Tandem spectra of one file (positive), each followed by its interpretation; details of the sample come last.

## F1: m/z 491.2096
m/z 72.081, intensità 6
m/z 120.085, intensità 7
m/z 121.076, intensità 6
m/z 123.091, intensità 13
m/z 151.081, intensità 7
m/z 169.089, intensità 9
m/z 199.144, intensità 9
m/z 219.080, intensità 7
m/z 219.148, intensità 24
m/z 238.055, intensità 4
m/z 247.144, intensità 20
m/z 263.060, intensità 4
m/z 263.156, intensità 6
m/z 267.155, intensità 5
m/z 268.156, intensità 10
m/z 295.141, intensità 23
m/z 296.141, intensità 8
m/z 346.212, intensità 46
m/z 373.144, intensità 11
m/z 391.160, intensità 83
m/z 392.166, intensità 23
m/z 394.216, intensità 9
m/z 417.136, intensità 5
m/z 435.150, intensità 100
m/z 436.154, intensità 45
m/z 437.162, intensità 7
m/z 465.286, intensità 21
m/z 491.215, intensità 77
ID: Mass differences fit C4H8 to 435.150. By mass alone: 72.081 C4H10N+. Formula: undetermined. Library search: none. Retention 2.2 min.

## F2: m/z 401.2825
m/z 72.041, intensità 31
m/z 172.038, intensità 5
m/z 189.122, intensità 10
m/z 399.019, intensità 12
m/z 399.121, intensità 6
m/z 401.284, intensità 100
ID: The ion is C20H42NaO6+. Another ion of the same compound would help confirm this. Retention 2.4 min.

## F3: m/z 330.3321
m/z 55.052, intensità 21
m/z 56.049, intensità 9 (C3H6N+)
m/z 57.069, intensità 100 (C4H9+)
m/z 58.065, intensità 5 (C3H8N+)
m/z 62.058, intensità 10
m/z 68.050, intensità 12 (C4H6N+)
m/z 69.066, intensità 5
m/z 70.065, intensità 93 (C4H8N+)
m/z 71.084, intensità 23 (C5H11+)
m/z 85.100, intensità 6 (C6H13+)
m/z 88.075, intensità 72 (C4H10NO+)
m/z 102.093, intensità 4
m/z 104.066, intensità 3
m/z 106.087, intensità 31 (C4H12NO2+)
m/z 285.294, intensità 10
m/z 312.327, intensità 7 (C20H42NO+)
ID: Tentatively 2-[hexadecyl(2-hydroxyethyl)amino]ethanol, CCCCCCCCCCCCCCCCN(CCO)CCO or a related isomer (C20H43NO2, [M+H]+). Retention 2.5 min.
Structure candidates, most likely first: 2-[hexadecyl(2-hydroxyethyl)amino]ethanol, CCCCCCCCCCCCCCCCN(CCO)CCO as [M+H]+ (53%) | eicosanoate, CCCCCCCCCCCCCCCCCCCC(=O)O as [M+NH4]+ (4%) | not listed (43%)

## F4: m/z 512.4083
m/z 57.068, intensità 6
m/z 59.049, intensità 4 (C3H7O+)
m/z 84.972, intensità 2
m/z 89.058, intensità 29 (C4H9O2+)
m/z 97.103, intensità 5
m/z 117.087, intensità 2
m/z 133.084, intensità 6 (C6H13O3+)
m/z 135.096, intensità 3
m/z 141.159, intensità 3
m/z 161.114, intensità 3
m/z 177.109, intensità 17
m/z 221.130, intensità 4
m/z 240.144, intensità 2
m/z 257.249, intensità 4
m/z 258.253, intensità 3
m/z 302.272, intensità 3
m/z 309.195, intensità 3
m/z 327.199, intensità 4 (C14H31O8+)
m/z 451.351, intensità 3
m/z 495.388, intensità 65 (C26H55O8+)
m/z 496.387, intensità 11 (C25H54NO8+)
m/z 497.412, intensità 2
m/z 505.861, intensità 4
m/z 512.412, intensità 100 (precursor)
ID: Tentatively Dodecylheptaglycol, CCCCCCCCCCCCOCCOCCOCCOCCOCCOCCOCCO or a related isomer (C26H54O8, [M+NH4]+). Likely class: Organooxygen compounds. Retention 2.6 min.
Structure candidates for C26H54O8 [M+NH4]+, most likely first: Dodecylheptaglycol, CCCCCCCCCCCCOCCOCCOCCOCCOCCOCCOCCO (56%) | not listed (44%)

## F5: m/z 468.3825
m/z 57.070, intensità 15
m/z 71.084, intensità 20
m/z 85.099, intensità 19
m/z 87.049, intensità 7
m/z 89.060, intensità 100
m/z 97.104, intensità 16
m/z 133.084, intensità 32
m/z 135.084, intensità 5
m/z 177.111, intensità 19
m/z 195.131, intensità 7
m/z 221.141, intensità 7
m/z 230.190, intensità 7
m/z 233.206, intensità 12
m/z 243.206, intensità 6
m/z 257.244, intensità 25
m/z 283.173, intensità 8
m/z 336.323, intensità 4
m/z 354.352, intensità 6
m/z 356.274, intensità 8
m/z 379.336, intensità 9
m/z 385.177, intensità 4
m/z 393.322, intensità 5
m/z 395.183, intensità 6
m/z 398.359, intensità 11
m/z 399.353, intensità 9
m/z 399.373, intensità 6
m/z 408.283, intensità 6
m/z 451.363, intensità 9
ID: Tentatively Phylloquinone, CC(=CCC1=C(C)C(=O)c2ccccc2C1=O)CCCC(C)CCCC(C)CCCC(C)C or a related isomer (C31H46O2, [M+NH4]+). Much of the strong signal is not assigned to this ion. Retention 2.6 min.

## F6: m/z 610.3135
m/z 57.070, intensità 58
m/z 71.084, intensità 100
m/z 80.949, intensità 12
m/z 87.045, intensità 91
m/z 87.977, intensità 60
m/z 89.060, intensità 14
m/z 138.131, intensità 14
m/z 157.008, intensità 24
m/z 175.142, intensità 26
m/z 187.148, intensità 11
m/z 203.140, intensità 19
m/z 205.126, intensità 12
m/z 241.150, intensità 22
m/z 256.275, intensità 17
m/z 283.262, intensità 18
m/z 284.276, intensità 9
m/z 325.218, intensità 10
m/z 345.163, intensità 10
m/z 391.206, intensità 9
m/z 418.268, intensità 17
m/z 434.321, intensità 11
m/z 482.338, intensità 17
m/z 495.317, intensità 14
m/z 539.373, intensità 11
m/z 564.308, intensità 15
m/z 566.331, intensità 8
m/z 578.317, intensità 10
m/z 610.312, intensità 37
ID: Mass differences fit CH2O2 to 564.308. By mass alone: 89.060 C4H9O2+, 87.045 C4H7O2+, 71.084 C5H11+, 57.070 C4H9+. Formula: undetermined. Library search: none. Retention 2.8 min.

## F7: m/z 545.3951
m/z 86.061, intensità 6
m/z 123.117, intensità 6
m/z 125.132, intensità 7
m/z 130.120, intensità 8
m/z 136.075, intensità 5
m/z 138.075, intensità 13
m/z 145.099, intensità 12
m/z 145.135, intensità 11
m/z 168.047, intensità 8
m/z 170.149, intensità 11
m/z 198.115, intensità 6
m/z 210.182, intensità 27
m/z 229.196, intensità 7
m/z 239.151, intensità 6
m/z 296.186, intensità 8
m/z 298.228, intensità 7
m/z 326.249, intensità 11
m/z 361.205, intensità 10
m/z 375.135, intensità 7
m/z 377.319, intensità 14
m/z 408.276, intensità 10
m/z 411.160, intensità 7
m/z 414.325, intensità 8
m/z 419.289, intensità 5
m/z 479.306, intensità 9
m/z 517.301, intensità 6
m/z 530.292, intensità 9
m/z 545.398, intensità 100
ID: By mass alone: 125.132 C9H17+, 123.117 C9H15+, 86.061 C4H8NO+. Formula: undetermined. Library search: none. Retention 2.8 min.

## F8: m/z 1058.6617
m/z 57.033, intensità 5 (C3H5O+)
m/z 59.047, intensità 9
m/z 174.840, intensità 9
m/z 198.972, intensità 2
m/z 391.272, intensità 3
m/z 481.273, intensità 1
m/z 482.253, intensità 3
m/z 548.291, intensità 1
m/z 572.436, intensità 2
m/z 633.764, intensità 1
m/z 671.456, intensità 3
m/z 672.488, intensità 5
m/z 702.182, intensità 1
m/z 742.502, intensità 1
m/z 893.522, intensità 1
m/z 926.176, intensità 1
m/z 945.597, intensità 1
m/z 986.684, intensità 4
m/z 1058.674, intensità 100 (precursor)
ID: The ion is C53H93N7NaO13+. This scan alone may not settle the call. Retention 2.9 min.

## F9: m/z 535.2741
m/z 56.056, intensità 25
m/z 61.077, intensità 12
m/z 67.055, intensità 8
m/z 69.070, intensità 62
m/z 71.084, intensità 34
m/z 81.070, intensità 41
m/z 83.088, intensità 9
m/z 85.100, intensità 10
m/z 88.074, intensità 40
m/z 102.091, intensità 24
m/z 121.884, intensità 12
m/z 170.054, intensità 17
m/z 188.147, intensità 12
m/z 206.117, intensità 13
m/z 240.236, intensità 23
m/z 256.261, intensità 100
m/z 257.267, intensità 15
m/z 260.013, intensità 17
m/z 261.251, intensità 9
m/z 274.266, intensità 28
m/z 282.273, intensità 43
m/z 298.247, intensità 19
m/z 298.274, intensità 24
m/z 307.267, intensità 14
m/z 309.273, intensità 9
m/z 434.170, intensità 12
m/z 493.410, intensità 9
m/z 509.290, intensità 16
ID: By mass alone: 170.054 C6H8N3O3+, 88.074 C4H10NO+, 85.100 C6H13+, 69.070 C5H9+, 67.055 C5H7+, 61.077 C2H9N2+. Formula: undetermined. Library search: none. Retention 3.1 min.

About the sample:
Source: Antarctic bacteria
Instrument: Agilent QTOF
Preparation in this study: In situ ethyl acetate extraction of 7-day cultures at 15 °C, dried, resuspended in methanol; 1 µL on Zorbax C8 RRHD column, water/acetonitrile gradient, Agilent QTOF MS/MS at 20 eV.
This injection: medium: YEME; treatment: sodium nitroprusside (SNP)
Data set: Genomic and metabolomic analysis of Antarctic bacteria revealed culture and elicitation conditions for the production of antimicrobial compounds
